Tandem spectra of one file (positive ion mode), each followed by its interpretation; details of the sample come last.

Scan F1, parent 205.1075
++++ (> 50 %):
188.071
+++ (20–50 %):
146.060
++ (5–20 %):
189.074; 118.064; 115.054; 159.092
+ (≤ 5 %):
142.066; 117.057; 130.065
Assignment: Probably not a sample metabolite as such: calcium adduct ion, CaC6H19N3O2+. This scan alone may not settle the call. Estimated probability 0.51. Retention 1.1 min.

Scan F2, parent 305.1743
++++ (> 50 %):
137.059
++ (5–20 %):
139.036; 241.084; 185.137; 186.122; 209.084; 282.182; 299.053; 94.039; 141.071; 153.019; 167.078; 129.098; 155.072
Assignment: Best ion formula, uncertain: C18H25O4+. Estimated probability 0.61. Retention 2.1 min.
Peak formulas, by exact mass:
137.059: C8H9O2+ loss of C10H16O2
141.071: C11H9+ loss of C7H16O4
153.019: C7H5O4+ loss of C11H20

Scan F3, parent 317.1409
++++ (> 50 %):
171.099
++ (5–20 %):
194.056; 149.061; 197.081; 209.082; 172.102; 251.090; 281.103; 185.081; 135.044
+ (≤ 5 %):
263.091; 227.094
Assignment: Ion C18H21O5+, likely [M+H]+ of C18H20O5; structure open. This scan alone may not settle the call. Estimated probability 0.73. Retention 2.2 min.
Peak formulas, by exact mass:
135.044: C8H7O2+ loss of C10H14O3
171.099: C9H15O3+ loss of C9H6O2
185.081: C9H13O4+ loss of C9H8O
197.081: C10H13O4+ loss of C8H8O
209.082: C11H13O4+ loss of C7H8O
251.090: C13H15O5+ loss of C5H6
263.091: C14H15O5+ loss of C4H6

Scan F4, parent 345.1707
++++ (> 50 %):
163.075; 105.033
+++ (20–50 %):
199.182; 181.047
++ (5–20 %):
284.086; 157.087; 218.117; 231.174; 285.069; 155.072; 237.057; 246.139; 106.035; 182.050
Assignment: Best ion formula, uncertain: C20H25O5+. Retention 2.7 min.

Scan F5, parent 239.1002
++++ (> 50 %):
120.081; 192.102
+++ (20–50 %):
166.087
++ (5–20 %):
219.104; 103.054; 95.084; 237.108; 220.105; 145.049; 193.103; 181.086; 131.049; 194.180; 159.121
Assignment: Best ion formula, uncertain: C11H15N2O4+. Estimated probability 0.60. Retention 2.8 min.
Peak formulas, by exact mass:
95.084: C7H11+ loss of C4H4N2O4
103.054: C8H7+ loss of C3H8N2O4
120.081: C8H10N+ loss of C3H5NO4
131.049: C9H7O+ loss of C2H8N2O3
145.049: C6H9O4+ loss of C5H6N2
166.087: C9H12NO2+ loss of C2H3NO2
181.086: C10H13O3+ loss of CH2N2O

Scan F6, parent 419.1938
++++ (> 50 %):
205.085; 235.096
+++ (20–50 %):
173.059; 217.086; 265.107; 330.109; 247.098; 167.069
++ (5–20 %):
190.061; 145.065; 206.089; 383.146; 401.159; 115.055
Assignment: Likely metal adduct ion. Estimated probability 0.56. Retention 3.6 min.

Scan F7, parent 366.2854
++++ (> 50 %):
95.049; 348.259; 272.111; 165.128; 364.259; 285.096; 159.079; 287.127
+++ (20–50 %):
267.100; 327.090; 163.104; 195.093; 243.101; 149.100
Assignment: Best ion formula, uncertain: C18H40NO6+. This scan alone may not settle the call. Retention 4.5 min.

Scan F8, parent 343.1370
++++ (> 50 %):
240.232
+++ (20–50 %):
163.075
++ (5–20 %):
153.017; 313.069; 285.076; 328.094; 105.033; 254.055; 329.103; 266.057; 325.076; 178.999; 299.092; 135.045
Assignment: Likely metal adduct ion. Estimated probability 0.54. Retention 4.7 min.

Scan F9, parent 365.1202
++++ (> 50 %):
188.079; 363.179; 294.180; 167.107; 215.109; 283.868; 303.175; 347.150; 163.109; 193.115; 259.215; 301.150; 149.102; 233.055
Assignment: Best ion formula, uncertain: C16H22NaO8+. This ion alone may not settle the call. Retention 4.7 min.

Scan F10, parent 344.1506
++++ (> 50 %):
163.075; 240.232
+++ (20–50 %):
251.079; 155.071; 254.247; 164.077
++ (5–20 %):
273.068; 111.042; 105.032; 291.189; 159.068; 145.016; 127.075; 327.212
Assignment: Ion formula C19H22NO5+; adduct and structure open. This scan alone may not settle the call. Estimated probability 0.90. Retention 4.8 min.
Peak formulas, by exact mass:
105.032: C7H5O+
111.042: C6H7O2+
127.075: C7H11O2+
163.075: C10H11O2+ loss of C9H11NO3

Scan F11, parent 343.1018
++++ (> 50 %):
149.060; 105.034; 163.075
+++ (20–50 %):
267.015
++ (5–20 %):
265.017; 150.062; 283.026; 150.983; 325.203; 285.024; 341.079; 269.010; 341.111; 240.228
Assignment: Probably not a sample metabolite as such: calcium adduct ion, CaC18H23O2S+. Estimated probability 0.55. Retention 5.4 min.

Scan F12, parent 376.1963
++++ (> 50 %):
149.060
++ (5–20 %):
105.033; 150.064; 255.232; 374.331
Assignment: Ion C17H30NO8+, likely [M+NH4]+ of C17H26O8; structure open. Class: Benzene and substituted derivatives. Estimated probability 0.83. Retention 5.4 min.
Peak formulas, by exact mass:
105.033: C7H5O+
149.060: C9H9O2+
Structure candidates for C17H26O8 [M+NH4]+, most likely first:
O=C(OCCOCCOCCOCCOCCOO)c1ccccc1 (in silico) (0.11)
other (0.89)

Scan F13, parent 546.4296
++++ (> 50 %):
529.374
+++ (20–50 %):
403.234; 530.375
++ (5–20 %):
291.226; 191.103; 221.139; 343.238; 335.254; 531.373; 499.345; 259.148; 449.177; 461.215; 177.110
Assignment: Best ion formula, uncertain: C30H60NO7+. This scan alone may not settle the call. Some main peaks are unassigned, so the spectrum may be mixed. Retention 6.4 min.

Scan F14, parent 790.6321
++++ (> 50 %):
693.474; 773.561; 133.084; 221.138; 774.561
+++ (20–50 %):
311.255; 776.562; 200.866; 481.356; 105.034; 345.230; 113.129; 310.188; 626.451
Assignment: Best ion formula, uncertain: C44H89NO8P+. Retention 6.7 min.

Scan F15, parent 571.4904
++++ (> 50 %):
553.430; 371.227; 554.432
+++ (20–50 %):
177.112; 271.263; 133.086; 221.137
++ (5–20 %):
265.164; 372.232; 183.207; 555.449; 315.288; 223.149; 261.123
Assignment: Best ion formula, uncertain: C32H68NaO6+. This ion alone may not settle the call. Retention 6.9 min.

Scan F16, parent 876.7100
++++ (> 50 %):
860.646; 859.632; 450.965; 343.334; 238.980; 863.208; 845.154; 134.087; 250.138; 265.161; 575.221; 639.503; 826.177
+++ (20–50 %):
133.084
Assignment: Best ion formula, uncertain: C56H94NO6+. This scan alone may not settle the call. Retention 7.8 min.

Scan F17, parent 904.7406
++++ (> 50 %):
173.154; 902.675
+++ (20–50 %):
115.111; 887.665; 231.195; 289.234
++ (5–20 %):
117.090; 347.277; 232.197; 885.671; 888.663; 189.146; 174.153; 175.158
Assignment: Best ion formula, uncertain: C58H98NO6+. Retention 7.9 min.
Peak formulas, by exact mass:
115.111: C7H15O+
117.090: C6H13O2+
173.154: C10H21O2+
189.146: C10H21O3+
231.195: C13H27O3+
289.234: C16H33O4+
347.277: C19H39O5+

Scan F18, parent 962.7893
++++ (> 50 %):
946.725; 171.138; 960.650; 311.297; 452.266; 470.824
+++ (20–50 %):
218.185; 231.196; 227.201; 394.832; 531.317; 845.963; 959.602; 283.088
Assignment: Best ion formula, uncertain: C54H108NO12+. This ion alone may not settle the call. Retention 8.0 min.

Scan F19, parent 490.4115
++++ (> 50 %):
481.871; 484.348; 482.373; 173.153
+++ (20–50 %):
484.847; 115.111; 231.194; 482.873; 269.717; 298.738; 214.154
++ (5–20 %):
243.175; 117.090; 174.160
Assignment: Best ion formula, uncertain: C27H56NO6+. This scan alone may not settle the call. Some main peaks are unassigned, so the spectrum may be mixed. Retention 8.1 min.

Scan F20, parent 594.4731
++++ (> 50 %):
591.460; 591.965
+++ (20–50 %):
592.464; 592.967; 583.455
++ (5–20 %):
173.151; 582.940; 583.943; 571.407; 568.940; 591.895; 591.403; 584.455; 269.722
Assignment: Best ion formula, uncertain: C35H64NO6+. This scan alone may not settle the call. Some main peaks are unassigned, so the spectrum may be mixed. Retention 8.7 min.

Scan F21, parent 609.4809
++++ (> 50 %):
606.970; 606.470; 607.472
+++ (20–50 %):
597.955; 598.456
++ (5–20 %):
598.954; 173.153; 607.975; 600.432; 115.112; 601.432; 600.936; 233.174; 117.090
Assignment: Best ion formula, uncertain: C35H65N2O6+. This ion alone may not settle the call. Retention 8.8 min.

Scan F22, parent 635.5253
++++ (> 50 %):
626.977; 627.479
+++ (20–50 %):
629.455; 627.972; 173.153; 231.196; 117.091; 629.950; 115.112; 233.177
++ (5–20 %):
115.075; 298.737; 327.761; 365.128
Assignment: Best ion formula, uncertain: C39H71O6+. This scan alone may not settle the call. Retention 9.0 min.

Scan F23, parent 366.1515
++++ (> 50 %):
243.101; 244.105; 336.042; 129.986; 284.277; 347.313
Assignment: Best ion formula, uncertain: C16H25NNaO7+. This ion alone may not settle the call. Estimated probability 0.77. Retention 9.5 min.
Peak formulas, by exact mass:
243.101: C15H15O3+ loss of CH10NNaO4

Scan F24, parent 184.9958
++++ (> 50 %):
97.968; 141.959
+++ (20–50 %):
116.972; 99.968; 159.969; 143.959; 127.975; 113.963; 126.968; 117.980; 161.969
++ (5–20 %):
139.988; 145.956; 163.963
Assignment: Likely inorganic or metal-containing ion. Estimated probability 0.80. Retention 9.9 min.

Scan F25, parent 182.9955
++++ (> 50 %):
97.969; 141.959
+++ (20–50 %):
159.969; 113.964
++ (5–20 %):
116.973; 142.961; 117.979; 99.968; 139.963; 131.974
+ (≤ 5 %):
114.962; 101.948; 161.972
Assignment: Likely inorganic or metal-containing ion. Estimated probability 0.80. Retention 9.9 min.

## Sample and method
Source: Homo sapiens
Instrument: maXis
Preparation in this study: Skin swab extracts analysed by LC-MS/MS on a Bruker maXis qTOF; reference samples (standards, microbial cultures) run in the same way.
Sample metadata: material: skin swab
Study: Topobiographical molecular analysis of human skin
